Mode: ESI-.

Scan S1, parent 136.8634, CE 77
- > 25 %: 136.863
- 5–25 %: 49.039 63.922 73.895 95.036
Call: Reads as inorganic or metal-containing ion. A better scan would help confirm this. The spectrum may be mixed. Retention time: 6.8 min.

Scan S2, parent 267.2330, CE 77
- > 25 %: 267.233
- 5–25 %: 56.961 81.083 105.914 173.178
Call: Best ion formula, uncertain: C17H31O2-. Retention time: 6.8 min.

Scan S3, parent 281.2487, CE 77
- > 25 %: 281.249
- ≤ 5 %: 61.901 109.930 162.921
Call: Composition C18H33O2-; not identified further. Retention time: 6.8 min.

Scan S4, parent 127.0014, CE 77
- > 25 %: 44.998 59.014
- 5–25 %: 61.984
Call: Likely salt cluster ion: C3H4O4Na-. Retention time: 6.7 min.

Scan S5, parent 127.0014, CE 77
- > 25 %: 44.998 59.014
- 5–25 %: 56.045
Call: Likely salt cluster ion: C3H4O4Na-. Retention time: 6.8 min.

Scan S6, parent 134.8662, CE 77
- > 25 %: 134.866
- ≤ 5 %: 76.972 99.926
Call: Reads as inorganic or metal-containing ion. A better scan would help confirm this. The spectrum may be mixed. Retention time: 6.8 min.

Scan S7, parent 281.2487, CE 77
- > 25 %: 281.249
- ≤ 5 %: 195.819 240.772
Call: Best ion formula, uncertain: C18H33O2-. A better scan would help confirm this. Retention time: 6.7 min.

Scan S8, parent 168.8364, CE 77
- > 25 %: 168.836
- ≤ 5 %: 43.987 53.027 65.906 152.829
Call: Reads as inorganic or metal-containing ion. Retention time: 6.8 min.

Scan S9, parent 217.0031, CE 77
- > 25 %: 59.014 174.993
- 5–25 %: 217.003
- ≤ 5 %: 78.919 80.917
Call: Best ion formula, uncertain: C4H9O8S-. This ion alone may not settle the call. Retention time: 6.8 min.
Annotated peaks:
- 59.014 C2H3O2-
- 174.993 C2H7O7S- (loss of C2H2O)
- 217.003 precursor

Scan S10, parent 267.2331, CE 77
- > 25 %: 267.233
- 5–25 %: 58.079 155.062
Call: Best ion formula, uncertain: C17H31O2-. A better scan would help confirm this. Retention time: 6.8 min.

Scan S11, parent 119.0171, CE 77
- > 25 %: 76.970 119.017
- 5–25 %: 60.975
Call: Best ion formula, uncertain: C4H7O2S-. Retention time: 6.8 min.
Annotated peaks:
- 60.975 CHOS- (loss of C3H6O)
- 76.970 CHO2S- (loss of C3H6)
- 119.017 precursor

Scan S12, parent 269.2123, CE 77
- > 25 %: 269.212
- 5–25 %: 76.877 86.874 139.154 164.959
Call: Best ion formula, uncertain: C16H29O3-. May be an in-source fragment. Retention time: 6.7 min.

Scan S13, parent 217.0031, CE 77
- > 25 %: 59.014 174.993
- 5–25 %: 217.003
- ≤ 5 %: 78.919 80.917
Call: Likely formula C3H8O6S ([M+HCOO]-, ion C4H9O8S-). This ion alone may not settle the call. Retention time: 6.8 min.
Annotated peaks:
- 59.014 C2H3O2-
- 174.993 C2H7O7S- (loss of C2H2O)
- 217.003 precursor

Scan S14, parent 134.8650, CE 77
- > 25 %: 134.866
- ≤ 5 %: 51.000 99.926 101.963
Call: Reads as inorganic or metal-containing ion. A better scan would help confirm this. The spectrum may be mixed. Retention time: 6.8 min.

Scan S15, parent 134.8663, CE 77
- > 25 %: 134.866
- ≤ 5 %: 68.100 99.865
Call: Reads as inorganic or metal-containing ion. A better scan would help confirm this. Retention time: 6.7 min.

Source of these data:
Sample origin: Escherichia coli
Instrument: Thermo Orbitrap Exploris 240
Preparation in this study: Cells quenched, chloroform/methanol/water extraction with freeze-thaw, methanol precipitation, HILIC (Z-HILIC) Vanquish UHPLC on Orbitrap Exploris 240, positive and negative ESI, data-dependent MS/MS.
Material: bacterial cell pellet
Time: 2 h
Dose: 4x MIC
Strain: clinical isolate
Sample: sample source: E coli bacteria medium supernatant
Title: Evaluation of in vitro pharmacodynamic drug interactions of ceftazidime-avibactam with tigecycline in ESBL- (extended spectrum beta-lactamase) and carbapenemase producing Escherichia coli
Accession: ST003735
